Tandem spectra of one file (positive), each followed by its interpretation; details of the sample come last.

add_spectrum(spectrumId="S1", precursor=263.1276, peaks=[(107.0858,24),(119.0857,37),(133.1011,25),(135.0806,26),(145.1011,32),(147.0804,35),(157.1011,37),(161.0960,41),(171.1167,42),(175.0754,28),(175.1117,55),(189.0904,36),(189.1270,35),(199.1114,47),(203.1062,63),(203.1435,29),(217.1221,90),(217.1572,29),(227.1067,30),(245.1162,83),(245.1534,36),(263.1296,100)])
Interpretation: Precursor loses H2O to 245.1162, CH2O2 to 217.1221, C2H4O2 to 203.1062, CH2O2 + H2O to 199.1114. Low-mass fragments fit 171.1167 C13H15+, 157.1011 C12H13+, 119.0857 C9H11+, 107.0858 C8H11+. Retention time: 0.5 min.

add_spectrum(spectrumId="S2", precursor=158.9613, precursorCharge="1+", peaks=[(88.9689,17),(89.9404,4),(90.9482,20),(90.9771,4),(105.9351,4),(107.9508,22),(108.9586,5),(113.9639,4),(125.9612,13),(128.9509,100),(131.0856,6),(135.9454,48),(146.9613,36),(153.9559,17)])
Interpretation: Reads as inorganic or metal-containing ion. Retention time: 0.5 min.

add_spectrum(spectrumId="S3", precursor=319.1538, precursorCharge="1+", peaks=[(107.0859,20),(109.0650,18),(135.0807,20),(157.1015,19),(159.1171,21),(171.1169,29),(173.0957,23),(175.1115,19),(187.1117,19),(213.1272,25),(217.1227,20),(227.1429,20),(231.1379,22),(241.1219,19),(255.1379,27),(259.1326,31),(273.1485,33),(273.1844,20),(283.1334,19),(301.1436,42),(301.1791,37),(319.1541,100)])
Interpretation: Ion C18H23O5+, likely [M+H]+ of C18H22O5; structure open. Retention time: 0.5 min.
Structure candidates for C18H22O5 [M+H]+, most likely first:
  Laurycolactone A, CC1=CC(=O)C2(C)C1CC(=O)C1(C)C3C(=O)OC(C3C)C(O)C21 (26%)
  3-hydroxy-5,17-dioxo-4,5-secoestra-2,10-diene-3-oic acid, CC12CCC3C(=CC=C(O)C(=O)O)C(=O)CCC3C1CCC2=O (6%)
  not listed (68%)
Peak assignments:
  107.0859: C8H11+
  109.0650: C7H9O+
  157.1015: C12H13+
  171.1169: C13H15+
  175.1115: C12H15O+
  187.1117: C13H15O+
  213.1272: C15H17O+
  217.1227: C14H17O2+
  227.1429: C16H19O+
  231.1379: C15H19O2+
  241.1219: C16H17O2+
  255.1379: C17H19O2+
  259.1326: C16H19O3+
  273.1485: C17H21O3+
  283.1334: C18H19O3+
  301.1436: C18H21O4+
  319.1541: C18H23O5+ (precursor)

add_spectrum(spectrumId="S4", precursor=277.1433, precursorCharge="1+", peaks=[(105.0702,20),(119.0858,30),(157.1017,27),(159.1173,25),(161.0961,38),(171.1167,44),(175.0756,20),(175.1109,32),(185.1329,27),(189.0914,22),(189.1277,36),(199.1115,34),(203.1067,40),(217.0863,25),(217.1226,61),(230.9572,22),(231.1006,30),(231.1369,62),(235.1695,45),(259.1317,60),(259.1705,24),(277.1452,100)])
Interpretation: Precursor loses C2H4O2 to 217.1226. Low-mass fragments fit 171.1167 C13H15+, 157.1017 C12H13+, 119.0858 C9H11+, 105.0702 C8H9+. Retention time: 0.7 min.

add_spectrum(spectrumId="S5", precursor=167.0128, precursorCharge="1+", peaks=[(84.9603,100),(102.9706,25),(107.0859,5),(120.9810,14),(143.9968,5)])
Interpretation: Reads as inorganic or metal-containing ion. Retention time: 0.7 min.

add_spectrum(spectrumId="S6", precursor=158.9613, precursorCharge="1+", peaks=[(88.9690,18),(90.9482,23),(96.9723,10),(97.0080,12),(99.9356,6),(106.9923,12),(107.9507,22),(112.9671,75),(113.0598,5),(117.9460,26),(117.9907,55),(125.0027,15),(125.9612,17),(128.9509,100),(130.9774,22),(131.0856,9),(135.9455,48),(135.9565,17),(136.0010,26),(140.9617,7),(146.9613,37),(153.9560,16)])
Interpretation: Reads as inorganic or metal-containing ion. Retention time: 0.9 min.

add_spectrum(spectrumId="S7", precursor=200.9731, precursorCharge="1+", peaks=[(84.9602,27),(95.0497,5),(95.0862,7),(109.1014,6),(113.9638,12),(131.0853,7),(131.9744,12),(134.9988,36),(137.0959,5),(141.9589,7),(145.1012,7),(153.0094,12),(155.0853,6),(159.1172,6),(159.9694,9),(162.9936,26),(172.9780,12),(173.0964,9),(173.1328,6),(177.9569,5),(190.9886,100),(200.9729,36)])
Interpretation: Reads as inorganic or metal-containing ion. This scan alone may not settle the call. Retention time: 0.9 min.

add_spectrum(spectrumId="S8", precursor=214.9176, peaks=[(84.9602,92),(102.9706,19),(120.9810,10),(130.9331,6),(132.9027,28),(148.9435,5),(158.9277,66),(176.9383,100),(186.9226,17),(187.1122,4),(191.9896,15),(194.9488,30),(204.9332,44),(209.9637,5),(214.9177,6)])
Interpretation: Reads as inorganic or metal-containing ion. Retention time: 0.9 min.

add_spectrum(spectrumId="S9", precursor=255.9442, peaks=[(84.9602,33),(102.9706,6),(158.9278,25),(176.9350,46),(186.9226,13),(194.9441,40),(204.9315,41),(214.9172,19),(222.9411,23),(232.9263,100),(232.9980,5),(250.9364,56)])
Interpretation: Reads as inorganic or metal-containing ion. Retention time: 0.9 min.

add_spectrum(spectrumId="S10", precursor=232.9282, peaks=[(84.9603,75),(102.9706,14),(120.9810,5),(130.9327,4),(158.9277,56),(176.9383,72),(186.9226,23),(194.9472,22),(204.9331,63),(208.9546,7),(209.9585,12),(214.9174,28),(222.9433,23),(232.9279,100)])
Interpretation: Reads as inorganic or metal-containing ion. Retention time: 0.9 min.

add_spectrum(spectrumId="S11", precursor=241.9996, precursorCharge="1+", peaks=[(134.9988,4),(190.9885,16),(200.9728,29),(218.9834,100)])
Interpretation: Reads as inorganic or metal-containing ion. Retention time: 0.9 min.

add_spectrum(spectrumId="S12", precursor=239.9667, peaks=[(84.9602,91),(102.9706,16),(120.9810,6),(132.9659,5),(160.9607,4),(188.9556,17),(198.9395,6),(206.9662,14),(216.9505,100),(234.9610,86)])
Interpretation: Reads as inorganic or metal-containing ion. Retention time: 0.9 min.

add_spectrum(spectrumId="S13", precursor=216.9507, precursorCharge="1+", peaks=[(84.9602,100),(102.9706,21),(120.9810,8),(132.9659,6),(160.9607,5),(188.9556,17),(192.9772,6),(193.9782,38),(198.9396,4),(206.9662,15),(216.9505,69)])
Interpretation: Reads as inorganic or metal-containing ion. Retention time: 0.9 min.

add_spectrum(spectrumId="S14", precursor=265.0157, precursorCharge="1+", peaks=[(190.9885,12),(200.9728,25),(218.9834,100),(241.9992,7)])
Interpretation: Reads as metal adduct ion. Retention time: 0.9 min.

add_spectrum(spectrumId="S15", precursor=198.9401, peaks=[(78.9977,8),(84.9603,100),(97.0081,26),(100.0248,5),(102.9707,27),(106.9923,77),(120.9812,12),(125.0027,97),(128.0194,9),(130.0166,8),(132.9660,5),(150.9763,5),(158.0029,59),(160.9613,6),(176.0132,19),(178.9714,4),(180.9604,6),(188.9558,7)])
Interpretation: Probably not a sample metabolite as such: calcium adduct ion, CaC2H2NO6Na+. Retention time: 0.9 min.

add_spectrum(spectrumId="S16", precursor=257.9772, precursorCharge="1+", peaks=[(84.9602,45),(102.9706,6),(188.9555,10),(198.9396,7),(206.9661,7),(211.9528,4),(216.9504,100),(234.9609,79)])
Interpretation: Reads as inorganic or metal-containing ion. Retention time: 0.9 min.

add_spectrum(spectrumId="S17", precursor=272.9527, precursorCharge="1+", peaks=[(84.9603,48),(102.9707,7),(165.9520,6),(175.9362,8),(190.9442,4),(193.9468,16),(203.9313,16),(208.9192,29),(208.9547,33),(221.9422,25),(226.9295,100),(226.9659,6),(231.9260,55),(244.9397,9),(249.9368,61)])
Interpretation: Reads as inorganic or metal-containing ion. Retention time: 0.9 min.

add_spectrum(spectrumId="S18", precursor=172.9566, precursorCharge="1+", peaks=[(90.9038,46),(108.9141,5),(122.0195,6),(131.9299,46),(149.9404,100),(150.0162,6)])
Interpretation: Reads as inorganic or metal-containing ion. Retention time: 0.9 min.

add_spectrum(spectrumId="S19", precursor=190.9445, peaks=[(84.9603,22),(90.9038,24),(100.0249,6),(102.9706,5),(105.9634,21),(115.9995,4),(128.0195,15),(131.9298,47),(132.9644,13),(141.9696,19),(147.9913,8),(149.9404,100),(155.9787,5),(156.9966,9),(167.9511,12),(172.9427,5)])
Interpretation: Reads as inorganic or metal-containing ion. Retention time: 1.0 min.

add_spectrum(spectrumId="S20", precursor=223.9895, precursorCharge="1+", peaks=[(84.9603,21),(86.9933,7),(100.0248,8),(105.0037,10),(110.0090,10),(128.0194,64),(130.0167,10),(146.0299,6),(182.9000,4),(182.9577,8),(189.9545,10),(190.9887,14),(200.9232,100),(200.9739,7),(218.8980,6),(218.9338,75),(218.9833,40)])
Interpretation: Reads as inorganic or metal-containing ion. This scan alone may not settle the call. Retention time: 1.0 min.

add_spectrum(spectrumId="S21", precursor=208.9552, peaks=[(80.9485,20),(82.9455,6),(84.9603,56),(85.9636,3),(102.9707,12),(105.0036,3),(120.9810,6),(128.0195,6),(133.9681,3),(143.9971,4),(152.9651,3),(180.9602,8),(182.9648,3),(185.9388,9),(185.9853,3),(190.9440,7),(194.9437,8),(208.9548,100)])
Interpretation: Reads as inorganic or metal-containing ion. Retention time: 1.0 min.

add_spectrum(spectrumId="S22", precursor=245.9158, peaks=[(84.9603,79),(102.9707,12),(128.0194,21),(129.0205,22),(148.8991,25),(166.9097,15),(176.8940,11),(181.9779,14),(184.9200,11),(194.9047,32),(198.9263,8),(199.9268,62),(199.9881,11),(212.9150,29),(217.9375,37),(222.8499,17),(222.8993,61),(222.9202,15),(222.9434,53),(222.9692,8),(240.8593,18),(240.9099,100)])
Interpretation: Reads as inorganic or metal-containing ion. Retention time: 1.0 min.

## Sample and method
Source given for the study: environmental samples
Instrument: Q Exactive
Preparation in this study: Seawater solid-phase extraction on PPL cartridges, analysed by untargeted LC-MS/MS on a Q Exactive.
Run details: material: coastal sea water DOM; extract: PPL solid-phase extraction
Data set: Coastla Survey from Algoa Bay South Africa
